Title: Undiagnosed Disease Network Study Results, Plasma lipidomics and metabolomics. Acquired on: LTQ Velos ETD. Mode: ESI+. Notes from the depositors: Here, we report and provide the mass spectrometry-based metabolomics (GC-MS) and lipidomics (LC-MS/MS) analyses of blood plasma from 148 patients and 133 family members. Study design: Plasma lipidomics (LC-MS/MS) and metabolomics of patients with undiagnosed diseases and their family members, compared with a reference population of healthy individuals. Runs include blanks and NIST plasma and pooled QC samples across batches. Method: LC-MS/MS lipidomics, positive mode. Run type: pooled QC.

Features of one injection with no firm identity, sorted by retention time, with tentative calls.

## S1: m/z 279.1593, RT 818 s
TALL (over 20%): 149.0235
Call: [M+H]+ of C16H22O4; a weak lead is Dibutyl phthalate, CCCCOC(=O)c1ccccc1C(=O)OCCCC or something close to it. Likely class: Benzene and substituted derivatives.
Possible structures for C16H22O4 [M+H]+ (probability): Dibutyl phthalate, CCCCOC(=O)c1ccccc1C(=O)OCCCC (0.52); Diisobutyl phthalate, CC(C)COC(=O)c1ccccc1C(=O)OCC(C)C (0.07); MEHP, CCCCC(CC)COC(=O)c1ccccc1C(=O)O (0.05); not listed (0.36)
Annotated peaks: 149.0235: C8H5O3+

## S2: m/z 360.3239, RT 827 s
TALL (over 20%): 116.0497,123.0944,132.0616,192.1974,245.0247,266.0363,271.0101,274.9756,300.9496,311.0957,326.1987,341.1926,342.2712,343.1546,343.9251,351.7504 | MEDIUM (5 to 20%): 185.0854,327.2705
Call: Composition C22H43NNaO+; not identified further. Another ion of the same compound would help confirm this. Much of the strong signal is not assigned to this ion.

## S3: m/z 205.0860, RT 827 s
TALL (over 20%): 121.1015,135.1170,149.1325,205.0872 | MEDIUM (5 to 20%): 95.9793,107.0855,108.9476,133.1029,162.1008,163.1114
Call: Composition C12H13O3+; not identified further. This scan alone may not settle the call.

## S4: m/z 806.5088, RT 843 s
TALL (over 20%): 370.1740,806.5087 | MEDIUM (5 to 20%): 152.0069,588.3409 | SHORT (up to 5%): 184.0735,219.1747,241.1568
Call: [M+Na]+ of C48H69N3O6; a weak lead is CC(C)Cc1cc(Cn2c(=O)n(Cc3cc(CC(C)C)c(O)c(C(C)(C)C)c3)c(=O)n(Cc3cc(CC(C)C)c(O)c(C(C)(C)C)c3)c2=O)cc(C(C)(C)C)c1O or something close to it.
Possible structures for C48H69N3O6 [M+Na]+ (probability): Irganox 3114, CC(C)(C)c1cc(Cn2c(=O)n(Cc3cc(C(C)(C)C)c(O)c(C(C)(C)C)c3)c(=O)n(Cc3cc(C(C)(C)C)c(O)c(C(C)(C)C)c3)c2=O)cc(C(C)(C)C)c1O (0.30); CC(C)Cc1cc(Cn2c(=O)n(Cc3cc(CC(C)C)c(O)c(C(C)(C)C)c3)c(=O)n(Cc3cc(CC(C)C)c(O)c(C(C)(C)C)c3)c2=O)cc(C(C)(C)C)c1O (0.03); not listed (0.67)
Annotated peaks: 152.0069: C3H3N3NaO3+; 184.0735: C10H11NNaO+; 219.1747: C15H23O+; 241.1568: C15H22NaO+; 370.1740: C18H25N3NaO4+; 806.5087: precursor

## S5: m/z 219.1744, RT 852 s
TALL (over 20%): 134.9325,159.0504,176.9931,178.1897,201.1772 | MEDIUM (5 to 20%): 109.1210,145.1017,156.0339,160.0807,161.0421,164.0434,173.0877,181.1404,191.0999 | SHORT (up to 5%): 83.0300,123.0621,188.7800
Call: Tentative composition C15H23O+. This scan alone may not settle the call. Much of the strong signal is not assigned to this ion.

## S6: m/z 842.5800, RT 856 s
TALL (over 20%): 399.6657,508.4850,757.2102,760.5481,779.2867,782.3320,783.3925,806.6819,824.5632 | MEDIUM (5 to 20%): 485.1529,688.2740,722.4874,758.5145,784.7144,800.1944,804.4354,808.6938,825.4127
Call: Tentative composition C50H76N5O6+. Another ion of the same compound would help confirm this.

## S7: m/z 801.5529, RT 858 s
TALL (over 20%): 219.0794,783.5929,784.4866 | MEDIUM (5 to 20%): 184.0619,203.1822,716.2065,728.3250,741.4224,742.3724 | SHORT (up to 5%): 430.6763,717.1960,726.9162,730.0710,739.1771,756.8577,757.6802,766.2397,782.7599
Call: [M+NH4]+ of C48H69N3O6; a weak lead is Irganox 3114, CC(C)(C)c1cc(Cn2c(=O)n(Cc3cc(C(C)(C)C)c(O)c(C(C)(C)C)c3)c(=O)n(Cc3cc(C(C)(C)C)c(O)c(C(C)(C)C)c3)c2=O)cc(C(C)(C)C)c1O or something close to it. This scan alone may not settle the call.
Possible structures for C48H69N3O6 [M+NH4]+ (probability): Irganox 3114, CC(C)(C)c1cc(Cn2c(=O)n(Cc3cc(C(C)(C)C)c(O)c(C(C)(C)C)c3)c(=O)n(Cc3cc(C(C)(C)C)c(O)c(C(C)(C)C)c3)c2=O)cc(C(C)(C)C)c1O (0.31); not listed (0.69)

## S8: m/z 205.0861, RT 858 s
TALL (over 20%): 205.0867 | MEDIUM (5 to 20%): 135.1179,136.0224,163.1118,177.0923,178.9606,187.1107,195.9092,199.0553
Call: Tentative composition C12H13O3+. This scan alone may not settle the call.

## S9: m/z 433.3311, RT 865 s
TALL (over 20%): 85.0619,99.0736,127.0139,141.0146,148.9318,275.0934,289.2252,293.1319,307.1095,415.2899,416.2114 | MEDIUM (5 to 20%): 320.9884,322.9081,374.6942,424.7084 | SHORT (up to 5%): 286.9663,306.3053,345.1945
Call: Tentative composition C27H45O4+. This scan alone may not settle the call. Much of the strong signal is not assigned to this ion.

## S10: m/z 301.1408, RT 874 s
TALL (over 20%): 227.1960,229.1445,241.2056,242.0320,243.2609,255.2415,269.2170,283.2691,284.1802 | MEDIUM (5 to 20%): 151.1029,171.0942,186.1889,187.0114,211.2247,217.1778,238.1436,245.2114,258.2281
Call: Tentative composition C16H22NaO4+. Much of the strong signal is not assigned to this ion.

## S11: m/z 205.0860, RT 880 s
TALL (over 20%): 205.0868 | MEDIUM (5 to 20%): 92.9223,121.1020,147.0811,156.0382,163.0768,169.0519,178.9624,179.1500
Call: Tentative composition C12H13O3+. This scan alone may not settle the call.

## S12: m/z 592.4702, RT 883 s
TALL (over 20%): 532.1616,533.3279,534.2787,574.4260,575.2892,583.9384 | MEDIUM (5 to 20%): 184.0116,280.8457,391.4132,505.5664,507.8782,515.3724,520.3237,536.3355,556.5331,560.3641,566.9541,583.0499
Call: Composition C32H67NO6P+; not identified further. This scan alone may not settle the call. Much of the strong signal is not assigned to this ion.

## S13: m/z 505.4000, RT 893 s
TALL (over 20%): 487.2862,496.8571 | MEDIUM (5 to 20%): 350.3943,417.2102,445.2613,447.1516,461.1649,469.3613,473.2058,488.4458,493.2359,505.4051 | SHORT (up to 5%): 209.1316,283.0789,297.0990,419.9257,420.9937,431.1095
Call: Tentative composition C30H53N2O4+. This scan alone may not settle the call. Much of the strong signal is not assigned to this ion.

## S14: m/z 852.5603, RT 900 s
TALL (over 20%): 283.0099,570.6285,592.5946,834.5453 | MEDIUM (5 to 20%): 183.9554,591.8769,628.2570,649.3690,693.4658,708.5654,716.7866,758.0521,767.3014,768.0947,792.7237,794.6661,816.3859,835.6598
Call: Tentative composition C43H83NO13P+. Another ion of the same compound would help confirm this.
Annotated peaks: 283.0099: C11H7O9+; 649.3690: C32H58O11P+; 834.5453: C43H81NO12P+ (H2O lost)

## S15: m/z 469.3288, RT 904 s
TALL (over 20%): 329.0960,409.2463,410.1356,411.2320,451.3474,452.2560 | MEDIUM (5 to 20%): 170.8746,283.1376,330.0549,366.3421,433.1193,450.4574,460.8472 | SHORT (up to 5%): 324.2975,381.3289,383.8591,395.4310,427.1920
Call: Tentative composition C28H46NaO4+. Another ion of the same compound would help confirm this.

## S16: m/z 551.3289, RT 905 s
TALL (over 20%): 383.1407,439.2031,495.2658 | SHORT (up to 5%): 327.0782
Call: Tentatively bis(2,4-ditert-butylphenyl) phenyl phosphate, CC(C)(C)c1ccc(OP(=O)(Oc2ccccc2)Oc2ccc(C(C)(C)C)cc2C(C)(C)C)c(C(C)(C)C)c1 (C34H47O4P, [M+H]+).
Possible structures for C34H47O4P [M+H]+ (probability): bis(2,4-ditert-butylphenyl) phenyl phosphate, CC(C)(C)c1ccc(OP(=O)(Oc2ccccc2)Oc2ccc(C(C)(C)C)cc2C(C)(C)C)c(C(C)(C)C)c1 (0.55); not listed (0.45)
Annotated peaks: 383.1407: C22H24O4P+; 439.2031: C26H32O4P+; 495.2658: C30H40O4P+ (C4H8 lost)

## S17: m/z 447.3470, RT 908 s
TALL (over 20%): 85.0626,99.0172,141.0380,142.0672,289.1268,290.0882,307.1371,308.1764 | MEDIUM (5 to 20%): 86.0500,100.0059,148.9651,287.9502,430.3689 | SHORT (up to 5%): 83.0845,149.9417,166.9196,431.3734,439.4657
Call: Tentative composition C28H47O4+. This scan alone may not settle the call. Much of the strong signal is not assigned to this ion.

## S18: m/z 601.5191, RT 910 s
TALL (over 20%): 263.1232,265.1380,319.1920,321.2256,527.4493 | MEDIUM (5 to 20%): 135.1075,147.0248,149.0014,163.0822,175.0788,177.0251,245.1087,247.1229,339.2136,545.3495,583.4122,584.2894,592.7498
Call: Tentative composition C39H69O4+. This scan alone may not settle the call. Much of the strong signal is not assigned to this ion.

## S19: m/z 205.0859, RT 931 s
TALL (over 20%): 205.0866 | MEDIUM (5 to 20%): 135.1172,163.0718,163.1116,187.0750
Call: Tentative composition C12H13O3+.

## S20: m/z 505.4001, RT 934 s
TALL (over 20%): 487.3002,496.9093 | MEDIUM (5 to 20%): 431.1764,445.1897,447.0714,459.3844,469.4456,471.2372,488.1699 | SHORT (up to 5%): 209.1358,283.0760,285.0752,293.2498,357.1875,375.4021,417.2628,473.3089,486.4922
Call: Tentative composition C30H53N2O4+. This scan alone may not settle the call. Much of the strong signal is not assigned to this ion.

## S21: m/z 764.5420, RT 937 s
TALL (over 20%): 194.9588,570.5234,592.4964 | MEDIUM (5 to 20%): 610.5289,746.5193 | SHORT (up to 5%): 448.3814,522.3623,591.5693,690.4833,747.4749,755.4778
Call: Tentative composition C40H79NO10P+. This scan alone may not settle the call.
Annotated peaks: 570.5234: C38H68NO2+; 592.4964: C36H66NO5+

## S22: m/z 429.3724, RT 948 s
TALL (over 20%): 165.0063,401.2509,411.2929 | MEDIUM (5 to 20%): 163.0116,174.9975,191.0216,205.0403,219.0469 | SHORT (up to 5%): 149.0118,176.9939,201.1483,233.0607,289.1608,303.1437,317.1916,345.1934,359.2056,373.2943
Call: Composition C29H49O2+; not identified further. This scan alone may not settle the call. Much of the strong signal is not assigned to this ion.

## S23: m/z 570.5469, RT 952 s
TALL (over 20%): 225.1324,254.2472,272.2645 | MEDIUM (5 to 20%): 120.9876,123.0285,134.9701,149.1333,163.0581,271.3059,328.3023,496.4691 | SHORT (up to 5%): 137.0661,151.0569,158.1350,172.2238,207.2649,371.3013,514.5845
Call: Tentative composition C35H72NO4+. Much of the strong signal is not assigned to this ion.

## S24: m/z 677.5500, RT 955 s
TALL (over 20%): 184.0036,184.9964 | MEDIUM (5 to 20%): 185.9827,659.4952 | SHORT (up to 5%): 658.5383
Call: Reads as inorganic or metal-containing ion. This scan alone may not settle the call.

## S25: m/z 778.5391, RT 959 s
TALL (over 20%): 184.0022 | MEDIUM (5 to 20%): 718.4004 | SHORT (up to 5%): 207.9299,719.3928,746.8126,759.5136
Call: A weak lead: PC 36:6, C44H76NO8P, [M+H]+. This scan alone may not settle the call.
